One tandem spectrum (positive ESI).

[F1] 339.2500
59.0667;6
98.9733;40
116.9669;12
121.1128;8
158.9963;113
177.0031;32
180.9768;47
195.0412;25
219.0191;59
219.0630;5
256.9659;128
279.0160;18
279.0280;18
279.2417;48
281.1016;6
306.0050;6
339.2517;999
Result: The ion is C18H36NaO4+. This ion alone may not settle the call. Retention 143 s.

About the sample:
Organism: Homo sapiens
Run details: clinical group: bipolar disorder (type I); method: positive mode QTOF; material: fasted plasma
Title: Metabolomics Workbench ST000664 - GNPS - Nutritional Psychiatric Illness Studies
